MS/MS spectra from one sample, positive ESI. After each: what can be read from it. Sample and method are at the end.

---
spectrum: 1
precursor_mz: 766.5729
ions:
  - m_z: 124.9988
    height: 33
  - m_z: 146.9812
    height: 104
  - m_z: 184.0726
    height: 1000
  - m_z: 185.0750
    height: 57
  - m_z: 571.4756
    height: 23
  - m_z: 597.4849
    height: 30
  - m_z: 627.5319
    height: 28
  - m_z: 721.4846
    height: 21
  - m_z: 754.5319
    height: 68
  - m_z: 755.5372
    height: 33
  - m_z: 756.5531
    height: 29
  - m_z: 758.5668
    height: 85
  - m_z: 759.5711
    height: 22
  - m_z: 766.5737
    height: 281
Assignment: Best ion formula, uncertain: C44H81NO7P+. Class: Glycerophospholipids. RT = 16.9 min

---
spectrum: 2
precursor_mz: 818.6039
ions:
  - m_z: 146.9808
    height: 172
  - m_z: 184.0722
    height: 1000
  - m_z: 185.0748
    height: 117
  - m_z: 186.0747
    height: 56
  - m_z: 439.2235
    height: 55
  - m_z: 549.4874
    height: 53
    annotation: "C35H65O4+"
  - m_z: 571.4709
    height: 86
    annotation: "C37H63O4+"
  - m_z: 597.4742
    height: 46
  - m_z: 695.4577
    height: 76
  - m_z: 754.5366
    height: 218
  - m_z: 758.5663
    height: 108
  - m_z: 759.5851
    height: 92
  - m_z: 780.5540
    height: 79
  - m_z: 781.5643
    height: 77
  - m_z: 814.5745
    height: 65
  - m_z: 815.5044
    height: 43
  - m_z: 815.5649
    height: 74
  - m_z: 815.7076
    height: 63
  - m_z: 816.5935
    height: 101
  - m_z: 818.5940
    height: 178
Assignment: A weak lead: PC O-40:7, C48H84NO7P, [M+H]+. This scan alone may not settle the call. RT = 16.9 min

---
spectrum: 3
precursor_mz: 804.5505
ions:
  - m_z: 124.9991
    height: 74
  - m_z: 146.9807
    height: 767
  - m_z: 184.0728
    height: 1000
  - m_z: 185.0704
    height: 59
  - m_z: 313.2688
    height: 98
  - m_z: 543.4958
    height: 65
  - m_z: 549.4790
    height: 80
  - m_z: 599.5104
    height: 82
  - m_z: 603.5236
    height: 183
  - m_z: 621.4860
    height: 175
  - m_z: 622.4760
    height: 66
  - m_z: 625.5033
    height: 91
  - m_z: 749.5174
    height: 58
    annotation: "C43H74O8P+ (C3H5N lost)"
  - m_z: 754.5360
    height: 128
    annotation: "C42H77NO8P+ (C4H2 lost)"
  - m_z: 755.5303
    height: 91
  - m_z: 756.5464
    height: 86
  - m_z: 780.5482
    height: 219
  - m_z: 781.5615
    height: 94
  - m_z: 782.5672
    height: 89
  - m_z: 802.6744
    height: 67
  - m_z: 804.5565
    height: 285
    annotation: "C46H79NO8P+ (precursor)"
Assignment: C46H79NO8P+; most likely C46H78NO8P as [M+H]+. No structure assigned. This scan alone may not settle the call. RT = 17.0 min

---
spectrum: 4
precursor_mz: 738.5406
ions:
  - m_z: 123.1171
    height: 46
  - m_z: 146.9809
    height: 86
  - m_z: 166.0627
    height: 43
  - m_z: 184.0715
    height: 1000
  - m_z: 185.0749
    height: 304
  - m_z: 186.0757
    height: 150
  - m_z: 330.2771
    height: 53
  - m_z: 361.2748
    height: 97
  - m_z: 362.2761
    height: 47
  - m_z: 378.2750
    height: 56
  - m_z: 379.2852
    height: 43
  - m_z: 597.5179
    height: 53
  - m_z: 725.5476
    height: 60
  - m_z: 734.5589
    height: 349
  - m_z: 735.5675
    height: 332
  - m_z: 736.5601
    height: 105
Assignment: Best ion formula, uncertain: C42H77NO7P+. RT = 16.9 min

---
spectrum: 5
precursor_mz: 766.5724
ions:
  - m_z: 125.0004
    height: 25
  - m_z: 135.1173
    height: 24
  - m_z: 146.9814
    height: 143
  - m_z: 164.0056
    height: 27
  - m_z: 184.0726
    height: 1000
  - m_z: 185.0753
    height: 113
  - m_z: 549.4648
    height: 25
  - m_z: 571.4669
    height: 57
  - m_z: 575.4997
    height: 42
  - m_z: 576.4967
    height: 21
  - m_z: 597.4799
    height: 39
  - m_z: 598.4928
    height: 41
    annotation: "C35H69NO4P+"
  - m_z: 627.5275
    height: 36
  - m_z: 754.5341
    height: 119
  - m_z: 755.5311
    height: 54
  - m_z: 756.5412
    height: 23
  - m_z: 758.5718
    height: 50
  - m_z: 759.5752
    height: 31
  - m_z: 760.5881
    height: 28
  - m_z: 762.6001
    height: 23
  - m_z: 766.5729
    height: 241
    annotation: "C44H81NO7P+ (precursor)"
Assignment: Best ion formula, uncertain: C44H81NO7P+. Class: Glycerophospholipids. RT = 16.9 min

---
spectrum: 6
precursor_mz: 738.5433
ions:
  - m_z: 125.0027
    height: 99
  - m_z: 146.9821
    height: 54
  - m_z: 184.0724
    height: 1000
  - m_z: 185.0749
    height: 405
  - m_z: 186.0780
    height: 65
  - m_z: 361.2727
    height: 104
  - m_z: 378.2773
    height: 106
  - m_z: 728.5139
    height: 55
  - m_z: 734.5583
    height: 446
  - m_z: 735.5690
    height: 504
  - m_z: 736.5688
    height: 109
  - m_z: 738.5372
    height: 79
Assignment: Best ion formula, uncertain: C42H77NO7P+. Much of the strong signal is not assigned to this ion. RT = 16.9 min

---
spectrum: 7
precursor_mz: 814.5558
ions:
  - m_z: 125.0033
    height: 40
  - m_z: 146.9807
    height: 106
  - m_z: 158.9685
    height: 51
    annotation: "CH4O7P+"
  - m_z: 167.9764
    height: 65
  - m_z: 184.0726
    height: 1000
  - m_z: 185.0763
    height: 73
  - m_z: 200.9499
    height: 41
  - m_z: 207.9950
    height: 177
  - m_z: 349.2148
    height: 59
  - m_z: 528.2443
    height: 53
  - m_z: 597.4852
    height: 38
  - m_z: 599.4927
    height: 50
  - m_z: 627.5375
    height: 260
    annotation: "C41H71O4+"
  - m_z: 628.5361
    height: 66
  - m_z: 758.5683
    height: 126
    annotation: "C42H81NO8P+ (C2O2 lost)"
  - m_z: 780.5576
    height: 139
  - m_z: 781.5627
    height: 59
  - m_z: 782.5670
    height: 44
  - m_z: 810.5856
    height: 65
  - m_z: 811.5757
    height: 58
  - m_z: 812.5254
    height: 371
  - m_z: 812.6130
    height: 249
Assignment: Best ion formula, uncertain: C44H81NO10P+. RT = 17.0 min

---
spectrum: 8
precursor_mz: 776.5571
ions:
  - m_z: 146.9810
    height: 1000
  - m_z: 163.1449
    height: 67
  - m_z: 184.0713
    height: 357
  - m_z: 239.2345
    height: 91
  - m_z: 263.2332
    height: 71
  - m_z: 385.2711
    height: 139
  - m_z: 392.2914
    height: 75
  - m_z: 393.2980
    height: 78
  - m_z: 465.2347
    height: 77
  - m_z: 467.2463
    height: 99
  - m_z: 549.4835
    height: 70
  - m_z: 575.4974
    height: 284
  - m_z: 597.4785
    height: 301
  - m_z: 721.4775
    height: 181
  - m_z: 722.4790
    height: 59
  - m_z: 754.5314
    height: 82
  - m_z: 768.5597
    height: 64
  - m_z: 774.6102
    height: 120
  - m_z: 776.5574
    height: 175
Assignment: Best ion formula, uncertain: C45H79NO7P+. RT = 17.1 min

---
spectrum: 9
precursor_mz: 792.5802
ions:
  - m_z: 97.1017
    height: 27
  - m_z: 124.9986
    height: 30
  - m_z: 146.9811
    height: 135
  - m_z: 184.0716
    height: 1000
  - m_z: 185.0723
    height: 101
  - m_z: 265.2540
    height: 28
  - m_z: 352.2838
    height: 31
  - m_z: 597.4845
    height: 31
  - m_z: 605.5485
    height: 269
    annotation: "C39H73O4+"
  - m_z: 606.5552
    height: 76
    annotation: "C35H77NO4P+"
  - m_z: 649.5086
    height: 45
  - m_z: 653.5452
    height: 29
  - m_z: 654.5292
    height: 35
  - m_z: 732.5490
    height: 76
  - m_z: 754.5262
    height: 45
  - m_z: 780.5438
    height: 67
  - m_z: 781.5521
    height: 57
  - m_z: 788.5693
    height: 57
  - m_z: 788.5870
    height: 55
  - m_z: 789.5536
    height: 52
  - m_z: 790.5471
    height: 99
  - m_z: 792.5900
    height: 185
    annotation: "C46H83NO7P+ (precursor)"
Assignment: Best ion formula, uncertain: C46H83NO7P+. RT = 16.9 min

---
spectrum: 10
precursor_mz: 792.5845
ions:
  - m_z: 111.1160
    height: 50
    annotation: "C8H15+"
  - m_z: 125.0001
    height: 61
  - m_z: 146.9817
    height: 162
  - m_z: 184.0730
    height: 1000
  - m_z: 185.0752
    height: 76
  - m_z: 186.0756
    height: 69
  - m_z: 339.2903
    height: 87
    annotation: "C21H39O3+"
  - m_z: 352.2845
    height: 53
    annotation: "C21H38NO3+"
  - m_z: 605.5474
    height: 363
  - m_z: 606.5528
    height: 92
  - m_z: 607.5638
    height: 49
    annotation: "C39H75O4+"
  - m_z: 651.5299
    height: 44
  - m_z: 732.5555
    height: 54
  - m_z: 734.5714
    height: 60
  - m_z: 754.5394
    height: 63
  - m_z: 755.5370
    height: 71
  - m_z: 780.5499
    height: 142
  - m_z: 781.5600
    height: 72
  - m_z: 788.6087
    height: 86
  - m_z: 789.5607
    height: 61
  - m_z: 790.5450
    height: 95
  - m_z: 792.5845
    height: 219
    annotation: "C46H83NO7P+ (precursor)"
Assignment: Likely the lipid PC O-38:6 (C46H82NO7P, [M+H]+). RT = 16.9 min

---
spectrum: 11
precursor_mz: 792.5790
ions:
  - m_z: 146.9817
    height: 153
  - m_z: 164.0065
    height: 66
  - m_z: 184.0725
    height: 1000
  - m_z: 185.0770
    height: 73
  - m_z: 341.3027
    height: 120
    annotation: "C21H41O3+"
  - m_z: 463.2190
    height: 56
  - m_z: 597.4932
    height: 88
    annotation: "C39H65O4+"
  - m_z: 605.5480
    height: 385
    annotation: "C39H73O4+"
  - m_z: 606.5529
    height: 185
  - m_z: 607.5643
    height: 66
    annotation: "C39H75O4+"
  - m_z: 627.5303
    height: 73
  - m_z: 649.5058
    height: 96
    annotation: "C39H69O7+"
  - m_z: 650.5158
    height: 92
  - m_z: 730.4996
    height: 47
    annotation: "C39H73NO9P+ (C3H10O lost)"
  - m_z: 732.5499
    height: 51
    annotation: "C40H79NO8P+ (C2H4O2 lost)"
  - m_z: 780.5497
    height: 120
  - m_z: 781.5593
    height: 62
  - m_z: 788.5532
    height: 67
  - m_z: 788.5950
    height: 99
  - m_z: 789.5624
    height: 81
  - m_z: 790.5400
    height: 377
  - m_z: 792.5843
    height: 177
    annotation: "C42H83NO10P+ (precursor)"
Assignment: A weak lead: PC 34:1;O2, C42H82NO10P, [M+H]+. This scan alone may not settle the call. RT = 17.1 min

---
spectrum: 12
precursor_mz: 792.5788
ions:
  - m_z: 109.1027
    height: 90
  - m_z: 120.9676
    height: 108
    annotation: "C2H2O4P+"
  - m_z: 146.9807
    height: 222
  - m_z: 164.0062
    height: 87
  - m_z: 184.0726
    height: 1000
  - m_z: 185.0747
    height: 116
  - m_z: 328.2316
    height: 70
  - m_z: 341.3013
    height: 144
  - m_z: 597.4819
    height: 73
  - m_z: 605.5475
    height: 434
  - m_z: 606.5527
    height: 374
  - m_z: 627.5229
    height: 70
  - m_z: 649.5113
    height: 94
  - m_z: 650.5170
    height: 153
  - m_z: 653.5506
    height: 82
    annotation: "C36H78O7P+"
  - m_z: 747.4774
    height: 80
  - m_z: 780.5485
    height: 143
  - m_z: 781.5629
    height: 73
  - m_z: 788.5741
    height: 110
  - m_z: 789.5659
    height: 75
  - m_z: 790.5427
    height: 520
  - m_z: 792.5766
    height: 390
    annotation: "C42H83NO10P+ (precursor)"
Assignment: Likely the lipid PC 34:1;O2 (C42H82NO10P, [M+H]+). This scan alone may not settle the call. RT = 17.1 min

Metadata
Organism or sample type: Homo sapiens
Mass spectrometer: maXis
Preparation in this study: Tissue sections extracted with ethyl acetate:methanol:water 2:2:1 (1 ml/g), dried, analysed by LC-MS/MS on a maXis high-resolution QTOF.
Sample metadata: material: lung tissue; clinical group: cystic fibrosis; extract: ethyl acetate:methanol:water 2:2:1
Study: Cystic Fibrosis Human lung tissue
